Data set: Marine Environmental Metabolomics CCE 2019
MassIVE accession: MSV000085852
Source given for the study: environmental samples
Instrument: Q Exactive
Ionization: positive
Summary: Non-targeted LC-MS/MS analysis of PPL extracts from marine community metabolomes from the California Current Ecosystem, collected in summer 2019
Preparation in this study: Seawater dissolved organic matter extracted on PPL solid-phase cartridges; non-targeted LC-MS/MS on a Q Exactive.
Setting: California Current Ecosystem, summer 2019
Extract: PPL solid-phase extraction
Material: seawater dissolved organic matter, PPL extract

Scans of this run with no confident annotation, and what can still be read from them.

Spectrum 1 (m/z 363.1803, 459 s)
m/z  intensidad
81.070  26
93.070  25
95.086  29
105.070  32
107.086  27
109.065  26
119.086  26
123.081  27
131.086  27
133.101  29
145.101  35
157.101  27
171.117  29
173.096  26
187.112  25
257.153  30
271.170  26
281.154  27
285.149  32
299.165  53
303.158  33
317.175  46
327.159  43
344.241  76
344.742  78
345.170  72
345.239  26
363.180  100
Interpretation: C20H27O6+; most likely C20H26O6 as [M+H]+. No structure assigned.
Fragment ions: 81.070 C6H9+; 93.070 C7H9+; 95.086 C7H11+; 105.070 C8H9+; 107.086 C8H11+; 109.065 C7H9O+; 119.086 C9H11+; 123.081 C8H11O+; 131.086 C10H11+; 157.101 C12H13+; 171.117 C13H15+; 173.096 C12H13O+; 187.112 C13H15O+; 271.170 C18H23O2+ (loss of C2H4O4); 281.154 C19H21O2+ (loss of CH6O4); 285.149 C18H21O3+ (loss of C2H6O3); 299.165 C19H23O3+ (loss of CH2O2 + H2O); 317.175 C19H25O4+ (loss of CH2O2); 327.159 C20H23O4+ (loss of 2 H2O); 345.170 C20H25O5+ (loss of H2O); 363.180 precursor

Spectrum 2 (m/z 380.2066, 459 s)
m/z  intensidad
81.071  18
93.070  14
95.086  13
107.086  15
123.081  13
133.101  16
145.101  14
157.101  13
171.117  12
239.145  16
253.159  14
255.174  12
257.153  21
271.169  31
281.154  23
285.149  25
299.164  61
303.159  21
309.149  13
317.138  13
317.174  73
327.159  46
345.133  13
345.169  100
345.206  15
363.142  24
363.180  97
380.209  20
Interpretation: C20H30NO6+; most likely C20H26O6 as [M+NH4]+. No structure assigned.
Fragment ions: 81.071 C6H9+; 93.070 C7H9+; 95.086 C7H11+; 107.086 C8H11+; 123.081 C8H11O+; 157.101 C12H13+; 171.117 C13H15+; 253.159 C18H21O+; 255.174 C18H23O+; 257.153 C17H21O2+; 271.169 C18H23O2+; 281.154 C19H21O2+ (loss of CH9NO4); 285.149 C18H21O3+ (loss of C2H9NO3); 299.164 C19H23O3+ (loss of CH7NO3); 303.159 C18H23O4+ (loss of C2H7NO2); 309.149 C20H21O3+ (loss of H9NO3); 317.138 C18H21O5+ (loss of C2H9NO); 363.180 C20H27O6+ (loss of NH3); 380.209 precursor

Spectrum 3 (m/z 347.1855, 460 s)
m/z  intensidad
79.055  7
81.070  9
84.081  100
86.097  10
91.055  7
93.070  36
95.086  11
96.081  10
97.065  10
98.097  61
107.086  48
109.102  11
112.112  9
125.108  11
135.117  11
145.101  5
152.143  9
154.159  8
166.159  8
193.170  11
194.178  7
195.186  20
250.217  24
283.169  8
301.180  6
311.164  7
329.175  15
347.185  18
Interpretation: Losses from the precursor: H2O to 329.175. By mass alone: 166.159 C11H20N+, 154.159 C10H20N+, 152.143 C10H18N+, 135.117 C10H15+, 125.108 C7H13N2+, 112.112 C7H14N+, 109.102 C8H13+, 107.086 C8H11+, 98.097 C6H12N+, 97.065 C6H9O+, 96.081 C6H10N+, 95.086 C7H11+, 93.070 C7H9+, 91.055 C7H7+, 86.097 C5H12N+, 84.081 C5H10N+, 81.070 C6H9+, 79.055 C6H7+. Commonly read as 84.081 (lysine or pipecolate immonium), though other structures fit.

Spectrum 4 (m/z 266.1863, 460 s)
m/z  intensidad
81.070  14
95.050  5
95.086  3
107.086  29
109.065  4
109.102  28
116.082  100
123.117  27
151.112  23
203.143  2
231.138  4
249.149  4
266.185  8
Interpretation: Ion formula probably C14H24N3O2+.
Fragment ions: 81.070 C6H9+; 95.050 C6H7O+; 107.086 C8H11+; 109.102 C8H13+; 116.082 C4H10N3O+; 123.117 C9H15+; 151.112 C10H15O+; 266.185 precursor

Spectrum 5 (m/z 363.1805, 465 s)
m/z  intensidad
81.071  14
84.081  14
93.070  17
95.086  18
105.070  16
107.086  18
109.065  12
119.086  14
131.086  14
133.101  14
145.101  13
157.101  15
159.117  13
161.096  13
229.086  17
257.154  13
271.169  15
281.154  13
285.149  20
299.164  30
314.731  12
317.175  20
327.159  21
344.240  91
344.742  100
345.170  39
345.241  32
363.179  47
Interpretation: Losses from the precursor: H2O to 345.170, 2 H2O to 327.159, CH2O2 to 317.175, CH2O2 + H2O to 299.164. By mass alone: 161.096 C11H13O+, 157.101 C12H13+, 131.086 C10H11+, 119.086 C9H11+, 109.065 C7H9O+, 107.086 C8H11+, 105.070 C8H9+, 95.086 C7H11+, 93.070 C7H9+, 84.081 C5H10N+, 81.071 C6H9+.

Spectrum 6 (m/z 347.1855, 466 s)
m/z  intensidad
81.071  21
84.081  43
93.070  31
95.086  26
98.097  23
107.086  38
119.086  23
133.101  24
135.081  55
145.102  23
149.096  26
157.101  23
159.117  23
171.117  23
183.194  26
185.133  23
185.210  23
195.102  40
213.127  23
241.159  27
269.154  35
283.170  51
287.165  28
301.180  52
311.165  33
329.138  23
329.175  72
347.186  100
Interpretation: Losses from the precursor: H2O to 329.175, 2 H2O to 311.165, CH2O2 to 301.180, CH2O2 + H2O to 283.170. By mass alone: 171.117 C13H15+, 159.117 C12H15+, 157.101 C12H13+, 149.096 C10H13O+, 135.081 C9H11O+, 119.086 C9H11+, 107.086 C8H11+, 98.097 C6H12N+, 95.086 C7H11+, 93.070 C7H9+, 84.081 C5H10N+, 81.071 C6H9+. Commonly read as 84.081 (lysine or pipecolate immonium), though other structures fit.

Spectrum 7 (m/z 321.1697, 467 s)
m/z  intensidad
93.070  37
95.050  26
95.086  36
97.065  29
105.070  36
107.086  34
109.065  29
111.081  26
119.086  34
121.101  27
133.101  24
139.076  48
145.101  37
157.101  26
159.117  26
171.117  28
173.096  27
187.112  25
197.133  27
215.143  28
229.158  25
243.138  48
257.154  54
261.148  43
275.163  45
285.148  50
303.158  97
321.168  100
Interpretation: Losses from the precursor: CH2O2 + H2O to 257.154, C6H10O5 to 159.117. By mass alone: 171.117 C13H15+, 159.117 C12H15+, 119.086 C9H11+, 111.081 C7H11O+, 109.065 C7H9O+, 107.086 C8H11+, 105.070 C8H9+, 97.065 C6H9O+, 95.086 C7H11+, 95.050 C6H7O+, 93.070 C7H9+.

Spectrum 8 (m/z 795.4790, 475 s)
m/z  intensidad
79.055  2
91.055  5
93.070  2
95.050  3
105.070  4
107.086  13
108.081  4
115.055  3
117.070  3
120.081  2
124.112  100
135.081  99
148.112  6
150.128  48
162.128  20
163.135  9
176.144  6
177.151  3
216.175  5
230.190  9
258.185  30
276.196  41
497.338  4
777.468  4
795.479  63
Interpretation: By mass alone: 162.128 C11H16N+, 150.128 C10H16N+, 148.112 C10H14N+, 135.081 C9H11O+, 124.112 C8H14N+, 107.086 C8H11+, 91.055 C7H7+.

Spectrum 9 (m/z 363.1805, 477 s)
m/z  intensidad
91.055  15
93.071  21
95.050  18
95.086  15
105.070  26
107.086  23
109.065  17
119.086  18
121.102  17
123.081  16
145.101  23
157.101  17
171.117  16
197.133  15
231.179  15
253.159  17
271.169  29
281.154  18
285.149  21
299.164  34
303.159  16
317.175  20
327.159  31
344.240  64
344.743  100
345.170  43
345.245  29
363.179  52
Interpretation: C20H27O6+; most likely C20H26O6 as [M+H]+. No structure assigned.
Fragment ions: 91.055 C7H7+; 93.071 C7H9+; 95.050 C6H7O+; 95.086 C7H11+; 105.070 C8H9+; 107.086 C8H11+; 109.065 C7H9O+; 119.086 C9H11+; 123.081 C8H11O+; 157.101 C12H13+; 171.117 C13H15+; 197.133 C15H17+; 253.159 C18H21O+; 271.169 C18H23O2+ (loss of C2H4O4); 281.154 C19H21O2+ (loss of CH6O4); 285.149 C18H21O3+ (loss of C2H6O3); 299.164 C19H23O3+ (loss of CH2O2 + H2O); 303.159 C18H23O4+ (loss of C2H4O2); 317.175 C19H25O4+ (loss of CH2O2); 345.170 C20H25O5+ (loss of H2O); 363.179 precursor

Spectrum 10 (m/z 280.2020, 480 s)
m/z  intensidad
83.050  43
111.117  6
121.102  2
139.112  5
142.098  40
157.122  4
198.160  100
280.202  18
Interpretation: C15H26N3O2+; most likely C15H25N3O2 as [M+H]+. No structure assigned.
Fragment ions: 83.050 C5H7O+; 111.117 C8H15+; 139.112 C9H15O+; 142.098 C6H12N3O+; 198.160 C10H20N3O+ (loss of C5H6O); 280.202 precursor

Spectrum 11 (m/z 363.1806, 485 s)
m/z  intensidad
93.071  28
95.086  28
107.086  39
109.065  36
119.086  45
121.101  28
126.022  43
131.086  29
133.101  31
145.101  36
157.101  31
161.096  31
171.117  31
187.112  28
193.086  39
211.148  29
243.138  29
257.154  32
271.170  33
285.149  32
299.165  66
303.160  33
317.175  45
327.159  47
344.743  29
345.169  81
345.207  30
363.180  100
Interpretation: C20H27O6+; most likely C20H26O6 as [M+H]+. No structure assigned.
Fragment ions: 93.071 C7H9+; 95.086 C7H11+; 107.086 C8H11+; 109.065 C7H9O+; 119.086 C9H11+; 131.086 C10H11+; 157.101 C12H13+; 161.096 C11H13O+; 171.117 C13H15+; 187.112 C13H15O+; 193.086 C11H13O3+; 257.154 C17H21O2+; 271.170 C18H23O2+ (loss of C2H4O4); 285.149 C18H21O3+ (loss of C2H6O3); 299.165 C19H23O3+ (loss of CH2O2 + H2O); 303.160 C18H23O4+ (loss of C2H4O2); 317.175 C19H25O4+ (loss of CH2O2); 363.180 precursor

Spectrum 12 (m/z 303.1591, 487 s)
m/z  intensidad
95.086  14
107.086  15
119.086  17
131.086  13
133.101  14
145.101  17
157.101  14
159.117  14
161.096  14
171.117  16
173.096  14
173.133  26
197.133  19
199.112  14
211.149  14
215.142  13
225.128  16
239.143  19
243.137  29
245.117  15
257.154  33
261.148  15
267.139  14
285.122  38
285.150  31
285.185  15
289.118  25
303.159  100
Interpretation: Ion formula C18H23O4+; adduct and structure open.
Fragment ions: 95.086 C7H11+; 107.086 C8H11+; 119.086 C9H11+; 131.086 C10H11+; 157.101 C12H13+; 159.117 C12H15+; 161.096 C11H13O+; 171.117 C13H15+; 173.096 C12H13O+; 173.133 C13H17+; 197.133 C15H17+; 199.112 C14H15O+; 211.149 C16H19+ (loss of C2H4O4); 225.128 C16H17O+ (loss of C2H6O3); 239.143 C17H19O+ (loss of CH2O2 + H2O); 245.117 C15H17O3+ (loss of C3H6O); 257.154 C17H21O2+ (loss of CH2O2); 267.139 C18H19O2+ (loss of 2 H2O); 285.150 C18H21O3+ (loss of H2O); 303.159 precursor

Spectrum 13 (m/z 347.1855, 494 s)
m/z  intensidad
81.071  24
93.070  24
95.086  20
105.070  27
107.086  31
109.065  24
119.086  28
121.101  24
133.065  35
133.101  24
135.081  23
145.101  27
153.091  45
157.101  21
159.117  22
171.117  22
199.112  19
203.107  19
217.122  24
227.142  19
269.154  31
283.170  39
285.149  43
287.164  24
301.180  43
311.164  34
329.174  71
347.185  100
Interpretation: Ion formula C20H27O5+; adduct and structure open.
Fragment ions: 81.071 C6H9+; 93.070 C7H9+; 95.086 C7H11+; 105.070 C8H9+; 107.086 C8H11+; 109.065 C7H9O+; 119.086 C9H11+; 133.065 C9H9O+; 135.081 C9H11O+; 153.091 C9H13O2+; 157.101 C12H13+; 159.117 C12H15+; 171.117 C13H15+; 199.112 C14H15O+; 203.107 C13H15O2+; 217.122 C14H17O2+; 269.154 C18H21O2+ (loss of C2H6O3); 283.170 C19H23O2+ (loss of CH2O2 + H2O); 285.149 C18H21O3+ (loss of C2H6O2); 287.164 C18H23O3+ (loss of C2H4O2); 301.180 C19H25O3+ (loss of CH2O2); 347.185 precursor

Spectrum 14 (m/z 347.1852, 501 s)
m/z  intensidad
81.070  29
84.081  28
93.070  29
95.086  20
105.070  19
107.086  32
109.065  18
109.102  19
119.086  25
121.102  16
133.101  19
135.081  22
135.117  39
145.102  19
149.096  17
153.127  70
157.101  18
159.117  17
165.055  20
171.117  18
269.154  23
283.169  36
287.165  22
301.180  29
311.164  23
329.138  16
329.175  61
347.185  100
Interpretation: Losses from the precursor: H2O to 329.175, 2 H2O to 311.164, CH2O2 to 301.180, CH2O2 + H2O to 283.169. By mass alone: 171.117 C13H15+, 159.117 C12H15+, 157.101 C12H13+, 153.127 C10H17O+, 149.096 C10H13O+, 135.117 C10H15+, 135.081 C9H11O+, 119.086 C9H11+, 109.102 C8H13+, 109.065 C7H9O+, 107.086 C8H11+, 105.070 C8H9+, 95.086 C7H11+, 93.070 C7H9+, 84.081 C5H10N+, 81.070 C6H9+. Commonly read as 84.081 (lysine or pipecolate immonium), though other structures fit.

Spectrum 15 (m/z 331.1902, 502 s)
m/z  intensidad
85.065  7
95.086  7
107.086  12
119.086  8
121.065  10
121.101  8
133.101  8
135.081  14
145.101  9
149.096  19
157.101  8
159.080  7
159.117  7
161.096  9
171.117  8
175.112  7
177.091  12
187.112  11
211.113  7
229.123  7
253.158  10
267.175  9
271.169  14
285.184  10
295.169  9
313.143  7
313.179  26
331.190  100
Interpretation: Ion formula C20H27O4+; adduct and structure open.
Fragment ions: 85.065 C5H9O+; 95.086 C7H11+; 107.086 C8H11+; 119.086 C9H11+; 121.065 C8H9O+; 135.081 C9H11O+; 149.096 C10H13O+; 157.101 C12H13+; 159.080 C11H11O+; 159.117 C12H15+; 161.096 C11H13O+; 171.117 C13H15+; 175.112 C12H15O+; 177.091 C11H13O2+; 187.112 C13H15O+; 211.113 C15H15O+; 229.123 C15H17O2+; 253.158 C18H21O+ (loss of C2H6O3); 267.175 C19H23O+ (loss of CH2O2 + H2O); 295.169 C20H23O2+ (loss of 2 H2O); 331.190 precursor

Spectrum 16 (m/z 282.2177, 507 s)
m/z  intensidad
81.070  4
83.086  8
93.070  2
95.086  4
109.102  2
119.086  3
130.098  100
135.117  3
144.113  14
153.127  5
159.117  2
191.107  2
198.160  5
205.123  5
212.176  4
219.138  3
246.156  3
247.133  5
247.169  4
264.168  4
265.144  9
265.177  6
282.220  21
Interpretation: By mass alone: 144.113 C6H14N3O+, 130.098 C5H12N3O+, 83.086 C6H11+. Ranked ion formulas (unconfirmed): C15H28N3O2+ (score 0.36, explains 65%).

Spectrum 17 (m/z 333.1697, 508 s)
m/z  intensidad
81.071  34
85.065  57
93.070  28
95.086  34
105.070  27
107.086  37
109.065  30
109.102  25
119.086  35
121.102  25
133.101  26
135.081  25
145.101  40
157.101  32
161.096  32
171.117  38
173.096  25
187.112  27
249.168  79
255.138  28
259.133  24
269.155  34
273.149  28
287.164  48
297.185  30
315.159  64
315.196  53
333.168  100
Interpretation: Losses from the precursor: H2O to 315.159, CH2O2 to 287.164, CH2O2 + H2O to 269.155, C6H10O5 to 171.117. By mass alone: 173.096 C12H13O+, 171.117 C13H15+, 157.101 C12H13+, 135.081 C9H11O+, 119.086 C9H11+, 109.102 C8H13+, 109.065 C7H9O+, 107.086 C8H11+, 105.070 C8H9+, 95.086 C7H11+, 93.070 C7H9+, 85.065 C5H9O+.

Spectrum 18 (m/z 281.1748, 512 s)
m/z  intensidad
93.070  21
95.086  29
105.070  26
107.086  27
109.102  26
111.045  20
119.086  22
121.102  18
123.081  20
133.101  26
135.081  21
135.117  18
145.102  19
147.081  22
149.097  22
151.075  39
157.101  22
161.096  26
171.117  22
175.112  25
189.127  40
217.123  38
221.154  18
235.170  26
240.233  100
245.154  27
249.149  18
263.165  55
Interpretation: C16H25O4+; most likely C16H24O4 as [M+H]+. No structure assigned.
Fragment ions: 93.070 C7H9+; 95.086 C7H11+; 105.070 C8H9+; 107.086 C8H11+; 109.102 C8H13+; 111.045 C6H7O2+; 119.086 C9H11+; 123.081 C8H11O+; 135.081 C9H11O+; 135.117 C10H15+; 147.081 C10H11O+; 149.097 C10H13O+; 151.075 C9H11O2+; 161.096 C11H13O+; 171.117 C13H15+; 175.112 C12H15O+; 189.127 C13H17O+ (loss of C3H8O3); 217.123 C14H17O2+ (loss of C2H8O2); 221.154 C14H21O2+ (loss of C2H4O2); 235.170 C15H23O2+ (loss of CH2O2); 245.154 C16H21O2+ (loss of 2 H2O); 249.149 C15H21O3+ (loss of CH4O); 263.165 C16H23O3+ (loss of H2O)

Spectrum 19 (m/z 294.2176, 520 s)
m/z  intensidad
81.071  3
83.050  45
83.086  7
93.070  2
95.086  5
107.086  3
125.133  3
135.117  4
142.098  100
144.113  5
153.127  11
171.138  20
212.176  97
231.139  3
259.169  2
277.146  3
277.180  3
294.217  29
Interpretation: C16H28N3O2+; most likely C16H27N3O2 as [M+H]+. No structure assigned.
Fragment ions: 83.050 C5H7O+; 83.086 C6H11+; 95.086 C7H11+; 142.098 C6H12N3O+; 144.113 C6H14N3O+; 153.127 C10H17O+; 171.138 C10H19O2+; 212.176 C11H22N3O+ (loss of C5H6O); 294.217 precursor
